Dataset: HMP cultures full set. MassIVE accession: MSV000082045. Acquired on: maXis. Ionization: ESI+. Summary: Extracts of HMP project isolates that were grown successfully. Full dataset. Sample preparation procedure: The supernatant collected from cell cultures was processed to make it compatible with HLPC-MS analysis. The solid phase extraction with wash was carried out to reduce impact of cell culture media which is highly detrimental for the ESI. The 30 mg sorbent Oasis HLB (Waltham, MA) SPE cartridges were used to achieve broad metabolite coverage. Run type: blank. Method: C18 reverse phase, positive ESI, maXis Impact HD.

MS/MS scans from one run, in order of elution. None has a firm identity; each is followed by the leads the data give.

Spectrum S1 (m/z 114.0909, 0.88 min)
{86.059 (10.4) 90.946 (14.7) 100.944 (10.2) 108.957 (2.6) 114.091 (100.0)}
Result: Mass differences fit C2H4 to 86.059. Ion C6H12NO+, likely [M+H]+ of C6H11NO; structure open.

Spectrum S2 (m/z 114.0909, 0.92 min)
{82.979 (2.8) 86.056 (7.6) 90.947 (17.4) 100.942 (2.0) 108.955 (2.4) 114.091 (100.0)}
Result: The ion is C6H12NO+.

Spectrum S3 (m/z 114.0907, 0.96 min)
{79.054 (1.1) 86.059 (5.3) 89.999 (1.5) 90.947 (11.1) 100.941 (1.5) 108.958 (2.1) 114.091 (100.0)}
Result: Mass differences fit C2H4 to 86.059. Peaks explained: 86.059 C4H8NO+, 79.054 C6H7+. Ion C6H12NO+, likely [M+H]+ of C6H11NO; structure open.

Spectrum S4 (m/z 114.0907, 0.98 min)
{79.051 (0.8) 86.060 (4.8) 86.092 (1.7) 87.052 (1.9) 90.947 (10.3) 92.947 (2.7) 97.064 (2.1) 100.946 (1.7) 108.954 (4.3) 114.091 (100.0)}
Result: Reads as inorganic or metal-containing ion. (p = 0.80)

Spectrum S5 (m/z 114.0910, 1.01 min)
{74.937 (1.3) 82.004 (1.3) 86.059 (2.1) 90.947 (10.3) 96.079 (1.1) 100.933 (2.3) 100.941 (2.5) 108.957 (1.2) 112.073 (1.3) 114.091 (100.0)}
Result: Mass differences fit H2O to 96.079, C2H4 to 86.059. The ion is C6H12NO+. This scan alone may not settle the call.

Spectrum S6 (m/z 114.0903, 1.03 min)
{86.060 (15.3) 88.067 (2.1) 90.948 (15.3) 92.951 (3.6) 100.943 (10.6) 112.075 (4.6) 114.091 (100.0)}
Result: The ion is C6H12NO+. This scan alone may not settle the call.

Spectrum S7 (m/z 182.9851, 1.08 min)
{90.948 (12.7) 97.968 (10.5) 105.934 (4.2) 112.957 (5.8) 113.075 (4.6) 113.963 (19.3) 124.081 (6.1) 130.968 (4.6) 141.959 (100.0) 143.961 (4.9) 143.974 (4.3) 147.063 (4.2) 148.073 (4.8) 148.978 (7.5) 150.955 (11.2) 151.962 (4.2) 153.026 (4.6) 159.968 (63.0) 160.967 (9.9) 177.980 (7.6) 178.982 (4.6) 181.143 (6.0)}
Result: Reads as inorganic or metal-containing ion. (p = 0.80)

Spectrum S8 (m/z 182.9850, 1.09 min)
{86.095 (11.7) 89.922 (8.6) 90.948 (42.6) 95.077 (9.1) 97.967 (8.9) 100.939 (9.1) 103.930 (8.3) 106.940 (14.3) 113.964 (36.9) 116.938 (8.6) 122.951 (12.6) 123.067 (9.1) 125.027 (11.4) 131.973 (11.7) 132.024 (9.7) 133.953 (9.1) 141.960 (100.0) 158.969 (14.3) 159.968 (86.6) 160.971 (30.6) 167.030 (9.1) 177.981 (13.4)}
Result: Reads as inorganic or metal-containing ion. This scan alone may not settle the call. (p = 0.78)

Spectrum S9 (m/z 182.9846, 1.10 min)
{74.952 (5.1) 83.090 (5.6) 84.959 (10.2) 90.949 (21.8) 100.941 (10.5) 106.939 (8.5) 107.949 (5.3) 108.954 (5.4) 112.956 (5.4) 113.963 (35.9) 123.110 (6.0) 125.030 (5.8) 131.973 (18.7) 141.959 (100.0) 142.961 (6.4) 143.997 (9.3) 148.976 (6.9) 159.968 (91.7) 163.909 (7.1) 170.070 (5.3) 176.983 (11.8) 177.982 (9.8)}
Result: Reads as inorganic or metal-containing ion. (p = 0.80)

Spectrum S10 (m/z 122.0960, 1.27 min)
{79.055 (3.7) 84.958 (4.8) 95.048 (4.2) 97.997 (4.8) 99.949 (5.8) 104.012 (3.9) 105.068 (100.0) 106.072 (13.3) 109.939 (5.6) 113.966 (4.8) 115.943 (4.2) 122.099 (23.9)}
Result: Mass differences fit NH3 to 105.068. The ion is C8H12N+. Likely class: Benzene and substituted derivatives. This scan alone may not settle the call. (p = 0.94)

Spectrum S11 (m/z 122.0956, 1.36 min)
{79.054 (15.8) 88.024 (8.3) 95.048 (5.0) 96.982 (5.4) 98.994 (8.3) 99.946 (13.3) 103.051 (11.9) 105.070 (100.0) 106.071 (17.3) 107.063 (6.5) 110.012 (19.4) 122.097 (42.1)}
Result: Mass differences fit NH3 to 105.070. The ion is C8H12N+. Likely class: Benzene and substituted derivatives. This scan alone may not settle the call. (p = 0.96)

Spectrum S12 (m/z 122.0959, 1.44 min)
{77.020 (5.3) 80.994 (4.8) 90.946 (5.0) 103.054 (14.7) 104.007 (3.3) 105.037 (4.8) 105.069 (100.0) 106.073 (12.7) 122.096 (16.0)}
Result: Mass differences fit NH3 to 105.069. The ion is C8H12N+. Likely class: Benzene and substituted derivatives. This scan alone may not settle the call. (p = 0.92)

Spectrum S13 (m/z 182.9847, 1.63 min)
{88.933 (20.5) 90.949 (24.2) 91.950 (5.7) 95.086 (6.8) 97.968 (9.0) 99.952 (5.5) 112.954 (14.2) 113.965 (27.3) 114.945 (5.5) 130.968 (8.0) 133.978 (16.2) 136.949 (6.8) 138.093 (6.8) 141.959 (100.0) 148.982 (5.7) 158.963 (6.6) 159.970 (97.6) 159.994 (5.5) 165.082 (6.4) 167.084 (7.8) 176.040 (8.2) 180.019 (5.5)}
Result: Reads as inorganic or metal-containing ion. (p = 0.80)

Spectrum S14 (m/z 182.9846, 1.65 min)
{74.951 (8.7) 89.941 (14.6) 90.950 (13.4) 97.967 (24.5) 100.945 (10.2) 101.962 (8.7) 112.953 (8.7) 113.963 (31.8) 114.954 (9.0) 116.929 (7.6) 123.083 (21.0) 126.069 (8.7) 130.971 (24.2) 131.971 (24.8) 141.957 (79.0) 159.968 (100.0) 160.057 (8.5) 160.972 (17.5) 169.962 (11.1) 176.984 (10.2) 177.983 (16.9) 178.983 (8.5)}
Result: Reads as inorganic or metal-containing ion. (p = 0.80)

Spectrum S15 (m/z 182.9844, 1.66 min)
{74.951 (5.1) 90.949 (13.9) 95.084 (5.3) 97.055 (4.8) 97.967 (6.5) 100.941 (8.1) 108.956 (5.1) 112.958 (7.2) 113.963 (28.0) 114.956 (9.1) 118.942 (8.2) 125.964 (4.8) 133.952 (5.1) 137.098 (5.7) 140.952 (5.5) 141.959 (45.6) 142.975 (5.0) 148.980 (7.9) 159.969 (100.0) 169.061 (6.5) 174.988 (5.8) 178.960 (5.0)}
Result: Reads as inorganic or metal-containing ion. (p = 0.80)

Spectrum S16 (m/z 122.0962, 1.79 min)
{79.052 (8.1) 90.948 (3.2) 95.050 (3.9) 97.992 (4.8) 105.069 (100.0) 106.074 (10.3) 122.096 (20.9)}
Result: Mass differences fit NH3 to 105.069. Best ion formula, uncertain: C8H12N+. This scan alone may not settle the call. (p = 0.84)

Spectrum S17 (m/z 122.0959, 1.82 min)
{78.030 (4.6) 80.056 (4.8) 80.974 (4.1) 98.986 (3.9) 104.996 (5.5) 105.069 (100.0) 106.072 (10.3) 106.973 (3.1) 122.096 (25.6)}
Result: Mass differences fit NH3 to 105.069. The ion is C8H12N+. Likely class: Benzene and substituted derivatives. This scan alone may not settle the call. (p = 0.98)

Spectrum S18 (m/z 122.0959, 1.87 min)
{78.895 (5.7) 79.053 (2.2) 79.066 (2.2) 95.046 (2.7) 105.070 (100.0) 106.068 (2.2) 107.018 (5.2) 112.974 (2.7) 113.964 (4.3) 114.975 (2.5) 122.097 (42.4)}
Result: Mass differences fit NH3 to 105.070. The ion is C8H12N+. This scan alone may not settle the call. (p = 0.96)

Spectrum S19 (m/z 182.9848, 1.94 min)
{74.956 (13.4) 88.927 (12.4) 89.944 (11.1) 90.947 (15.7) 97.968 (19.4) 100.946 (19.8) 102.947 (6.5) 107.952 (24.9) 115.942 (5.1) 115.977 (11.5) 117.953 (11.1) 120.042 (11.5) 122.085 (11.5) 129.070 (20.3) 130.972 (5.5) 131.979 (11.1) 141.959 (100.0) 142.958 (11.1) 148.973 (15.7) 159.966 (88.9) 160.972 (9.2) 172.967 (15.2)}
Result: Reads as inorganic or metal-containing ion. This scan alone may not settle the call. (p = 0.78)

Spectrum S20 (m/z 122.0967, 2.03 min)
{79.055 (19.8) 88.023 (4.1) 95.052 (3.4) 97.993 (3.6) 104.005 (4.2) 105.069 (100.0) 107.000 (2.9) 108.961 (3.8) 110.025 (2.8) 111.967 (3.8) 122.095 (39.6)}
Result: Mass differences fit NH3 to 105.069. The ion is C8H12N+. This scan alone may not settle the call. (p = 0.95)

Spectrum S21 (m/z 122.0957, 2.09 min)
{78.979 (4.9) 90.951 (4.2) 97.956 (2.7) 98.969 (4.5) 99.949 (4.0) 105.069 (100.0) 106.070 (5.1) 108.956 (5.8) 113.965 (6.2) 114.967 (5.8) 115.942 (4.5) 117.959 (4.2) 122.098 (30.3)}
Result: Mass differences fit NH3 to 105.069. The ion is C8H12N+. Likely class: Benzene and substituted derivatives. This scan alone may not settle the call. (p = 0.95)

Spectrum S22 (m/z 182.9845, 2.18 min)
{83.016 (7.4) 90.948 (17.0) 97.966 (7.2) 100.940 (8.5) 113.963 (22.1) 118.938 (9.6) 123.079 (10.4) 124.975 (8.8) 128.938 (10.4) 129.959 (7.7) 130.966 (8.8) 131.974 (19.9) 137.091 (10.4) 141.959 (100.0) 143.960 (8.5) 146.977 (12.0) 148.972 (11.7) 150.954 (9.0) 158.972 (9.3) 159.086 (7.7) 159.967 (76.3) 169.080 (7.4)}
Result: Reads as inorganic or metal-containing ion. This scan alone may not settle the call. (p = 0.78)
